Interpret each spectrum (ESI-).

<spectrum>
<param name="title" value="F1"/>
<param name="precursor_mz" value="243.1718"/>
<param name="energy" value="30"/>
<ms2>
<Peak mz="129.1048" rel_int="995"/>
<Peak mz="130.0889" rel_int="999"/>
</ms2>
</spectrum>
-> Ion formula C12H23N2O3-; adduct and structure open. A better scan would help confirm this. Much of the strong signal is not assigned to this ion. It comes off at 178 s.

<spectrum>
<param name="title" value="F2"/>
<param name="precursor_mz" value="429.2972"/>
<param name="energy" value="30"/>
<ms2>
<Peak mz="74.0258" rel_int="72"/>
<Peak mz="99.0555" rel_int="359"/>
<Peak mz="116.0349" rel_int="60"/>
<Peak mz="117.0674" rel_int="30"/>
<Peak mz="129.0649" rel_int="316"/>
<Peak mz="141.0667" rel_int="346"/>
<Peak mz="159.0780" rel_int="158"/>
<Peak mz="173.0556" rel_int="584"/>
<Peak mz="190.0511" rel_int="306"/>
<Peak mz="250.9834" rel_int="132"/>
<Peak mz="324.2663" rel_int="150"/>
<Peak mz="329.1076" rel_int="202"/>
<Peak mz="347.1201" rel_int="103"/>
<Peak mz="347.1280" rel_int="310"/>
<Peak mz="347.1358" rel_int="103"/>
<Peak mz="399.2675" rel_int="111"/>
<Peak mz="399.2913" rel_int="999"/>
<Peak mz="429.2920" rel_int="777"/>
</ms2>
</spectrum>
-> Likely formula C22H42N2O6 ([M-H]-, ion C22H41N2O6-). It comes off at 176 s.

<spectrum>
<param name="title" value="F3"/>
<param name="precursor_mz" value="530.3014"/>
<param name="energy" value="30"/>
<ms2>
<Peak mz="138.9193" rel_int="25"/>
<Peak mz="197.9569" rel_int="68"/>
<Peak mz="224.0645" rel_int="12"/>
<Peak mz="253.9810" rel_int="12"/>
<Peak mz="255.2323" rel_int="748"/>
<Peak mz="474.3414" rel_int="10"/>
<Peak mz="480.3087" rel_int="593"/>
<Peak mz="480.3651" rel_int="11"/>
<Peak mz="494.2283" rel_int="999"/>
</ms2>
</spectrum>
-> Ion formula C24H50ClNO7P-; adduct and structure open. It comes off at 182 s.

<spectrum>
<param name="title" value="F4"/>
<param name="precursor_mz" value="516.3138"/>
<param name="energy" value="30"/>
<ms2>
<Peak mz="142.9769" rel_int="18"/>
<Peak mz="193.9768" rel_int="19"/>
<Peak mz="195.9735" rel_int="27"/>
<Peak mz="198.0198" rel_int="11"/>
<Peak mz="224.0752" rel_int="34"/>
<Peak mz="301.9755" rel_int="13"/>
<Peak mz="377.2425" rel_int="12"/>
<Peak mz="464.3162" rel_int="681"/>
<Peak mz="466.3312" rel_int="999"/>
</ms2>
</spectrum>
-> Tentative composition C24H50ClNO6P-. The selected precursor is its M+2 isotope peak. It comes off at 179 s.

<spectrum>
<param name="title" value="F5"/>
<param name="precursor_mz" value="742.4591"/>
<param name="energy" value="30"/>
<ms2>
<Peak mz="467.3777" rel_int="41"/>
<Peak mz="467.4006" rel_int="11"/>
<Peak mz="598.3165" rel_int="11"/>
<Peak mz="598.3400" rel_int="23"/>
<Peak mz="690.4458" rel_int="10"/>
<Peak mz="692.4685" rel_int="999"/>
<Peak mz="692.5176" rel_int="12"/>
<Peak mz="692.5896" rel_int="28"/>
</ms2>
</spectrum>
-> Tentative composition C40H70ClNO7P-. A better scan would help confirm this. It comes off at 175 s.

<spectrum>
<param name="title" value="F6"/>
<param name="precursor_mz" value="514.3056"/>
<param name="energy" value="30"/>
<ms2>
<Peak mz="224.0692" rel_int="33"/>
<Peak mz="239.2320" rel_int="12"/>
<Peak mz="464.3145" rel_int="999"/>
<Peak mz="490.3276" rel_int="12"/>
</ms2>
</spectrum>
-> Likely formula C24H50NO6P ([M+Cl]-, ion C24H50ClNO6P-). It comes off at 179 s.

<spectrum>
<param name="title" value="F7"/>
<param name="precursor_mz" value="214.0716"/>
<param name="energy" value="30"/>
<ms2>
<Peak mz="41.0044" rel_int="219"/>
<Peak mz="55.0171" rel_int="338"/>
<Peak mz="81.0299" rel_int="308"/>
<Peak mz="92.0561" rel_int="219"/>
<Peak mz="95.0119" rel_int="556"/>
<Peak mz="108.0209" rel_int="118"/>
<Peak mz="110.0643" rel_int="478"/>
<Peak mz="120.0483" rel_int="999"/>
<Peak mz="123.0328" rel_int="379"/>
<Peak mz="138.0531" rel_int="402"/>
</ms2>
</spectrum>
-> Ion formula C9H12NO5-; adduct and structure open. This ion alone may not settle the call. Much of the strong signal is not assigned to this ion. It comes off at 177 s.

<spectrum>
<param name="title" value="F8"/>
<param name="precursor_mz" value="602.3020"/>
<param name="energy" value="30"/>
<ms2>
<Peak mz="229.1950" rel_int="28"/>
<Peak mz="242.0797" rel_int="31"/>
<Peak mz="283.2419" rel_int="169" ann="C21H31-"/>
<Peak mz="303.2257" rel_int="21"/>
<Peak mz="327.2320" rel_int="951"/>
<Peak mz="328.2298" rel_int="16"/>
<Peak mz="329.2339" rel_int="16"/>
<Peak mz="329.2594" rel_int="19"/>
<Peak mz="331.2533" rel_int="16"/>
<Peak mz="528.3166" rel_int="18"/>
<Peak mz="534.2504" rel_int="12"/>
<Peak mz="546.3398" rel_int="100"/>
<Peak mz="548.3464" rel_int="28"/>
<Peak mz="550.3793" rel_int="34"/>
<Peak mz="550.5533" rel_int="15"/>
<Peak mz="552.3082" rel_int="999"/>
<Peak mz="566.2568" rel_int="14"/>
<Peak mz="602.2980" rel_int="28" ann="C30H50ClNO7P- (precursor)"/>
</ms2>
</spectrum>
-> A weak lead: LPC 22:6, C30H50NO7P, [M+Cl]-. Confidence 0.56. It comes off at 177 s.

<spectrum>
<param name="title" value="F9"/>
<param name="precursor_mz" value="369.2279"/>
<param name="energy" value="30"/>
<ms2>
<Peak mz="59.0142" rel_int="612" ann="C2H3O2-"/>
<Peak mz="73.0319" rel_int="136"/>
<Peak mz="83.0496" rel_int="436" ann="C5H7O-"/>
<Peak mz="87.0443" rel_int="149" ann="C4H7O2-"/>
<Peak mz="109.0674" rel_int="999"/>
</ms2>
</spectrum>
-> Tentative composition C20H33O6-. Confidence 0.89. It comes off at 181 s.
Structure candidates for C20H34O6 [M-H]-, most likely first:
- CC(CCCC1(C)OCC(=CCO)CCC1O)C(=O)C=CC(C)(C)OO (0.15)
- not listed (0.85)

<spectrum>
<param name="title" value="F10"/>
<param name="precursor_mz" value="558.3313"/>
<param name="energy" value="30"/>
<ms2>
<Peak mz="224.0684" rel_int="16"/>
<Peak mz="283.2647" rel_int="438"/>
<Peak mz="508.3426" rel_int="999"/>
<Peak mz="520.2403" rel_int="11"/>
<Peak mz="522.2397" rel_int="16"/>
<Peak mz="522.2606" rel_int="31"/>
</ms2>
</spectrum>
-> Ion formula C26H54ClNO7P-; adduct and structure open. It comes off at 183 s.

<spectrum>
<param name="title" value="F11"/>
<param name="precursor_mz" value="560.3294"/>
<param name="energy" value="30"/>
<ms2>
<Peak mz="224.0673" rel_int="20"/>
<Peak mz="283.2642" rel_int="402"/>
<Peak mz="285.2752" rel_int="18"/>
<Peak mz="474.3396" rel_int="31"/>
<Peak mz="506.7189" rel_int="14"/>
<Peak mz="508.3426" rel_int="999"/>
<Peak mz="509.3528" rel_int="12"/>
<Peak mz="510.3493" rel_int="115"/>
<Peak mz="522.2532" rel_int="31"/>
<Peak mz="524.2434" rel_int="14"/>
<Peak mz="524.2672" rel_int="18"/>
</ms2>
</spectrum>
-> Ion formula C26H54ClNO7P-; adduct and structure open. The selected precursor is its M+2 isotope peak. It comes off at 183 s.

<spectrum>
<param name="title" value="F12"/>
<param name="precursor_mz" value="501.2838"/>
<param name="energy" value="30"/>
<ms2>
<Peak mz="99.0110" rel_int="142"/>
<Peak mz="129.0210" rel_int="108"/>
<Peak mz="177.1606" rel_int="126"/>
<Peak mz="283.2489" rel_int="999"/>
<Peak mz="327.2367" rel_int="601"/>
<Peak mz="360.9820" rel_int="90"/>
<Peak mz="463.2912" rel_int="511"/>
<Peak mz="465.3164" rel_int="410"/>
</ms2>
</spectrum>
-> Tentative composition C29H41O7-. A better scan would help confirm this. It comes off at 176 s.

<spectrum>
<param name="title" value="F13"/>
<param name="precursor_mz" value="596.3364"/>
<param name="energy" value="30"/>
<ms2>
<Peak mz="218.1023" rel_int="126" ann="C9H16NO5-"/>
<Peak mz="229.1945" rel_int="18"/>
<Peak mz="236.1139" rel_int="46" ann="C9H18NO6-"/>
<Peak mz="283.2413" rel_int="214" ann="C21H31-"/>
<Peak mz="327.2331" rel_int="844" ann="C22H31O2-"/>
<Peak mz="501.2848" rel_int="62"/>
<Peak mz="546.3431" rel_int="999" ann="C31H48NO7- (loss of CH3Cl)"/>
</ms2>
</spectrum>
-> [M+Cl]- of C32H51NO7; a weak lead is LDGCC 22:6, CCC=CCC=CCC=CCC=CCC=CCC=CCCC(=O)OCC(O)COC(OCC[N+](C)(C)C)C(=O)[O-] or something close to it. Confidence 0.52. It comes off at 177 s.

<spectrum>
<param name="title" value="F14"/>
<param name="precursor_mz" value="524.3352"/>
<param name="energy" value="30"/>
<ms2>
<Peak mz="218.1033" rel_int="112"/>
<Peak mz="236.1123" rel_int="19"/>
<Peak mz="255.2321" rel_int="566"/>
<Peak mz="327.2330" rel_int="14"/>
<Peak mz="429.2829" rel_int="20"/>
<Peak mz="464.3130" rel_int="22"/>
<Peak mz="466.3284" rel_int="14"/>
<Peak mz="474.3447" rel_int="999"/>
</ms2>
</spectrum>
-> Ion formula C25H51NO8P-; adduct and structure open. This ion alone may not settle the call. It comes off at 182 s.

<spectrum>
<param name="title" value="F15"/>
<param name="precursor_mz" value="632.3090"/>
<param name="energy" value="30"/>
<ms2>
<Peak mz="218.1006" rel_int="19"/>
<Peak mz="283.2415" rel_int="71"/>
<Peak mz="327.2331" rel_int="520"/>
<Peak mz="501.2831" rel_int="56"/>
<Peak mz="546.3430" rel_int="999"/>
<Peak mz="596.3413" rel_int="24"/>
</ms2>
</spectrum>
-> Candidate ion formulas, none certain: C30H50NO11S- (score 0.09, explains 94%). It comes off at 176 s.

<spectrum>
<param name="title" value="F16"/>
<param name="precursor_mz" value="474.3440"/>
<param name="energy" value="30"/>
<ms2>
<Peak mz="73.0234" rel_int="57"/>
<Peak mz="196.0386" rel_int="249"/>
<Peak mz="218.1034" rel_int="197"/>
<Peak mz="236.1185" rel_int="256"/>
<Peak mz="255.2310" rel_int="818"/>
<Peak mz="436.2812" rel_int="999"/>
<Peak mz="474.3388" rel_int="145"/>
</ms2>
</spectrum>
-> Candidate ion formulas, none certain: C25H48NO7- (score 0.53, explains 66%). The first would be C25H49NO7 as [M-H]-. Under C25H48NO7-: peaks explained: 255.2310 C16H31O2-, 218.1034 C9H16NO5-. It comes off at 180 s.

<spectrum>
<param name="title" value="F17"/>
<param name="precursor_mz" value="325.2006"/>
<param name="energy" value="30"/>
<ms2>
<Peak mz="59.0141" rel_int="23"/>
<Peak mz="83.0482" rel_int="28"/>
<Peak mz="85.0267" rel_int="28"/>
<Peak mz="108.0552" rel_int="63"/>
<Peak mz="129.0562" rel_int="999" ann="C6H9O3-"/>
<Peak mz="151.0702" rel_int="37"/>
<Peak mz="325.1984" rel_int="273" ann="C18H29O5- (precursor)"/>
</ms2>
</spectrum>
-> Ion formula C18H29O5-; adduct and structure open. A better scan would help confirm this. Confidence 0.97. It comes off at 178 s.

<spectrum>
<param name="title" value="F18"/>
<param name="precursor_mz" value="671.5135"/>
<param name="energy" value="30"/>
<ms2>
<Peak mz="140.0121" rel_int="6" ann="C2H7NO4P-"/>
<Peak mz="657.4984" rel_int="97" ann="C36H70N2O6P- (loss of CH2)"/>
<Peak mz="671.5131" rel_int="999" ann="C37H72N2O6P- (precursor)"/>
</ms2>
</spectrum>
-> Likely formula C37H73N2O6P ([M-H]-, ion C37H72N2O6P-). Confidence 0.72. It comes off at 177 s.

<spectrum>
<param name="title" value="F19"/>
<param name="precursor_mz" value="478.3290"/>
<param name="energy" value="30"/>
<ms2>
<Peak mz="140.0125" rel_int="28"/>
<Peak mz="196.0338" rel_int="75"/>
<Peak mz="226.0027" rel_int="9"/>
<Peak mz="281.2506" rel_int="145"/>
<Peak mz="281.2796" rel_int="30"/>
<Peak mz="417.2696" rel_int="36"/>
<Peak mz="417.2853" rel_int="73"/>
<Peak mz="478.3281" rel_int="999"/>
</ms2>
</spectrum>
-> A weak lead: LPE O-19:1, C24H50NO6P, [M-H]-. It comes off at 179 s.

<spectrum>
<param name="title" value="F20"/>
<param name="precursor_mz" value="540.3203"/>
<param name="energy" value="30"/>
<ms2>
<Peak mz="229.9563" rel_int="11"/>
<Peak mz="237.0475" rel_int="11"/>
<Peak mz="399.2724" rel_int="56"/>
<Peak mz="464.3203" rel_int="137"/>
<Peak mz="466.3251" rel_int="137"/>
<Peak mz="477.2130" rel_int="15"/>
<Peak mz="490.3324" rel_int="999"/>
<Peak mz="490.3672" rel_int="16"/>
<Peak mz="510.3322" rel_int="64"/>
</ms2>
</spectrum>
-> Tentative composition C26H52ClNO6P-. This ion alone may not settle the call. It comes off at 176 s.

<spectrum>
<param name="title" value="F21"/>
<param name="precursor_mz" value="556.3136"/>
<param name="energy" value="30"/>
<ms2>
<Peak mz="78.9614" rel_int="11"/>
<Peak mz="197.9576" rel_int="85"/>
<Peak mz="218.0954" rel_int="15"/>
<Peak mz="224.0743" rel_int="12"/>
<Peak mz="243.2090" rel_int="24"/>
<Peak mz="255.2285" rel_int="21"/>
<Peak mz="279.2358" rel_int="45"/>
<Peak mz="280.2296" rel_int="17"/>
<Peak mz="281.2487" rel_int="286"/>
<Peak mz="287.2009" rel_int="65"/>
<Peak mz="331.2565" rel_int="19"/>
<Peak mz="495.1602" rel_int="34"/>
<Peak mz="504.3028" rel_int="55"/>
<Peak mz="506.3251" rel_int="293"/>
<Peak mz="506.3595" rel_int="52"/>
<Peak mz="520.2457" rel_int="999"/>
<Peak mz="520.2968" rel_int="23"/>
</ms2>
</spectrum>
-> Ion formula C26H52ClNO7P-; adduct and structure open. A better scan would help confirm this. Much of the strong signal is not assigned to this ion. It comes off at 180 s.

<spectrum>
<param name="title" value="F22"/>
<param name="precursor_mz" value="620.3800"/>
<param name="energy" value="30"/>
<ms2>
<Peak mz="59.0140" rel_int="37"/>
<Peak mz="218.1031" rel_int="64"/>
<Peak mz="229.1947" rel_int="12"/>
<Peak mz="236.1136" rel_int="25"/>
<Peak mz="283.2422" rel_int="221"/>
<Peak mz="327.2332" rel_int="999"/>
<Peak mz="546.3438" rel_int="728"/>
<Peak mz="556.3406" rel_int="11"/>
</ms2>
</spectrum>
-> Candidate ion formulas, none certain: C34H54NO9- (score 0.50, explains 100%). The first would be C34H55NO9 as [M-H]-. Under C34H54NO9-: assigned ions: 546.3438 C31H48NO7-, 327.2332 C22H31O2-, 283.2422 C21H31-, 218.1031 C9H16NO5-. It comes off at 176 s.

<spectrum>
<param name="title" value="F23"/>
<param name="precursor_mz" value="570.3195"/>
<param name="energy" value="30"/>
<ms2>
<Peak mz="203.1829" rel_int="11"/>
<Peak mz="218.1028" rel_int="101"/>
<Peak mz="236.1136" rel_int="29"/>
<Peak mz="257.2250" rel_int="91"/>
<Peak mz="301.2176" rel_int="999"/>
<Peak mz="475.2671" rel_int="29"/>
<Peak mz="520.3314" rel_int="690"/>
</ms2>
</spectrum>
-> Candidate ion formulas, none certain: C29H49NO8P- (score 0.65, explains 96%). The first would be C29H50NO8P as [M-H]-. Under C29H49NO8P-: main product ions: 301.2176 C20H29O2-, 257.2250 C19H29-, 218.1028 C9H16NO5-. It comes off at 180 s.

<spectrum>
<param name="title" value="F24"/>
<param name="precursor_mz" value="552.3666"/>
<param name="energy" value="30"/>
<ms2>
<Peak mz="140.9761" rel_int="19"/>
<Peak mz="218.1038" rel_int="140" ann="C9H16NO5-"/>
<Peak mz="236.1142" rel_int="24"/>
<Peak mz="242.0849" rel_int="22"/>
<Peak mz="277.2176" rel_int="68" ann="C18H29O2-"/>
<Peak mz="281.2491" rel_int="16"/>
<Peak mz="283.2631" rel_int="431" ann="C18H35O2-"/>
<Peak mz="283.2972" rel_int="32"/>
<Peak mz="357.9797" rel_int="12"/>
<Peak mz="411.9720" rel_int="19"/>
<Peak mz="457.3057" rel_int="10"/>
<Peak mz="500.3719" rel_int="56"/>
<Peak mz="502.3719" rel_int="999" ann="C27H52NO7- (loss of CH3Cl)"/>
<Peak mz="552.3614" rel_int="22" ann="C28H55ClNO7- (precursor)"/>
</ms2>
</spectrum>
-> [M+Cl]- of C28H55NO7; a weak lead is LDGCC 18:0, CCCCCCCCCCCCCCCCCC(=O)OCC(O)COC(OCC[N+](C)(C)C)C(=O)[O-] or something close to it. Confidence 0.57. It comes off at 178 s.
Structure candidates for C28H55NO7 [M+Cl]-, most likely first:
- LDGCC 18:0, CCCCCCCCCCCCCCCCCC(=O)OCC(O)COC(OCC[N+](C)(C)C)C(=O)[O-] (0.57)
- not listed (0.43)

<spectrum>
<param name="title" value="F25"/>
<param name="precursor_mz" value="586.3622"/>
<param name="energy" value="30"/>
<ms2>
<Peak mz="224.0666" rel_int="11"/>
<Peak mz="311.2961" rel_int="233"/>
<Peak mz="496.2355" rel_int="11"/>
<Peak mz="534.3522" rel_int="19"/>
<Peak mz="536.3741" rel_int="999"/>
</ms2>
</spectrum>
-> Tentative composition C28H58ClNO7P-. A better scan would help confirm this. It comes off at 182 s.

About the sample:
Mass spectrometer: ABI Sciex 6600 TripleTOF
Run type: pooled QC
Method: HILIC, negative mode
Run details: material: Holobiont; sample source: holobiont; chromatography: HILIC; ACQUITY UPLC BEH Amide (100 x 2.1mm,1.7um)
Study: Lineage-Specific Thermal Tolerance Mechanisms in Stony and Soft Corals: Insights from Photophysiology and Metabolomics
